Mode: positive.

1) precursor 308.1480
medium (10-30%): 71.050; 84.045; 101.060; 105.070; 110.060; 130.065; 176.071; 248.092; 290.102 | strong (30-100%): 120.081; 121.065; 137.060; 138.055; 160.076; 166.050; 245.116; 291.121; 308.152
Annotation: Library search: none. No confident formula. Neutral losses: NH3 to 291.121. Fragments with one fitting formula: 166.050 C8H8NO3+, 138.055 C7H8NO2+, 130.065 C9H8N+, 121.065 C8H9O+, 120.081 C8H10N+, 110.060 C6H8NO+, 105.070 C8H9+, 101.060 C5H9O2+, 84.045 C4H6NO+. Eluted at 9.0 min.

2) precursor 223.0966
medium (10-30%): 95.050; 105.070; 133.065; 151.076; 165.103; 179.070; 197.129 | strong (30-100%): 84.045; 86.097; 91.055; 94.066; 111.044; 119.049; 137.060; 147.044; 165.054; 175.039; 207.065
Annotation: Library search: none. No confident formula. Neutral losses: C5H8O4 to 91.055. Fragments with one fitting formula: 165.103 C9H13N2O+, 137.060 C8H9O2+, 111.044 C6H7O2+, 105.070 C8H9+, 95.050 C6H7O+, 94.066 C6H8N+, 91.055 C7H7+, 86.097 C5H12N+, 84.045 C4H6NO+. Eluted at 8.9 min.

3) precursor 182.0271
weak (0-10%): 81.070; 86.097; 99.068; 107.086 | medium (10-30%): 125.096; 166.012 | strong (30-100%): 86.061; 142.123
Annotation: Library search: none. No confident formula. Eluted at 8.9 min.

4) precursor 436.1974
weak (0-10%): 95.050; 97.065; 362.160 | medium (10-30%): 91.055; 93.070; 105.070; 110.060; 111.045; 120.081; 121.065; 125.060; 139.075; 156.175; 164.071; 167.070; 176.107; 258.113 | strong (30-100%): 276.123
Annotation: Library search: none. Ranked ion formulas (unconfirmed): C22H30NO8+ 0.43. Fragments with one fitting formula: 156.175 C10H22N+, 125.060 C7H9O2+, 121.065 C8H9O+, 120.081 C8H10N+, 111.045 C6H7O2+, 110.060 C6H8NO+, 105.070 C8H9+, 97.065 C6H9O+, 95.050 C6H7O+, 93.070 C7H9+, 91.055 C7H7+. Eluted at 9.0 min.

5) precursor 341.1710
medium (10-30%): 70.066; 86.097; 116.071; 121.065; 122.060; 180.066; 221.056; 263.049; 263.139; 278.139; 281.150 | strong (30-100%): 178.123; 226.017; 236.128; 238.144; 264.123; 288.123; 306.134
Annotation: Tentative composition C16H25N2O6+. Eluted at 9.0 min.
Fragment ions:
- m/z 70.066 C4H8N+
- m/z 86.097 C5H12N+
- m/z 116.071 C5H10NO2+
- m/z 121.065 C8H9O+
- m/z 122.060 C7H8NO+
- m/z 178.123 C11H16NO+ (loss of C5H9NO5)
- m/z 180.066 C9H10NO3+ (loss of C7H15NO3)
- m/z 236.128 C13H18NO3+ (loss of C3H7NO3)
- m/z 238.144 C13H20NO3+ (loss of C3H5NO3)
- m/z 264.123 C14H18NO4+ (loss of C2H7NO2)
- m/z 278.139 C15H20NO4+ (loss of CH5NO2)
- m/z 281.150 C14H21N2O4+ (loss of C2H4O2)
- m/z 288.123 C16H18NO4+ (loss of 2 H2O + NH3)
- m/z 306.134 C16H20NO5+ (loss of H2O + NH3)

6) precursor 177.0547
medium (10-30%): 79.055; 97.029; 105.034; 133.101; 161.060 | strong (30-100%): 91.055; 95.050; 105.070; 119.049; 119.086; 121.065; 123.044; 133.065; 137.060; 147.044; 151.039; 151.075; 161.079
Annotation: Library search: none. No confident formula. Neutral losses: CH2O to 147.044, CO2 to 133.065, C3H2O3 to 91.055. Fragments with one fitting formula: 151.039 C8H7O3+, 137.060 C8H9O2+, 123.044 C7H7O2+, 121.065 C8H9O+, 105.070 C8H9+, 97.029 C5H5O2+, 95.050 C6H7O+, 91.055 C7H7+, 79.055 C6H7+. Eluted at 9.0 min.

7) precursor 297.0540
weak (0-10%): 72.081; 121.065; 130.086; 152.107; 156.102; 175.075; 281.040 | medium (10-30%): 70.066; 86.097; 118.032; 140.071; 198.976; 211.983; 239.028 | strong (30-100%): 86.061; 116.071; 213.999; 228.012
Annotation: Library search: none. No confident formula. Fragments with one fitting formula: 140.071 C7H10NO2+, 121.065 C8H9O+, 116.071 C5H10NO2+, 86.097 C5H12N+, 86.061 C4H8NO+. Eluted at 9.0 min.

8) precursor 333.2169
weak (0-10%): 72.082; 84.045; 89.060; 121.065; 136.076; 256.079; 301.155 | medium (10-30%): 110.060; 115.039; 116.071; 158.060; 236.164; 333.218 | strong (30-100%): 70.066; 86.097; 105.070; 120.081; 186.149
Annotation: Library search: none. No confident formula. Fragments with one fitting formula: 158.060 C10H8NO+, 136.076 C8H10NO+, 121.065 C8H9O+, 120.081 C8H10N+, 116.071 C5H10NO2+, 115.039 C5H7O3+, 110.060 C6H8NO+, 105.070 C8H9+, 89.060 C4H9O2+, 86.097 C5H12N+. Eluted at 8.9 min.

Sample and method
Study organism: Streptomyces
Mass spectrometer: Q Exactive
Study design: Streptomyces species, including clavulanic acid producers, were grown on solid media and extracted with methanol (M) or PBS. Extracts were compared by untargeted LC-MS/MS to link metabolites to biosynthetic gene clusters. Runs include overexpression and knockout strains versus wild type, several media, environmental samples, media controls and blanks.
Genotype: wild type
Extract: methanol
Title: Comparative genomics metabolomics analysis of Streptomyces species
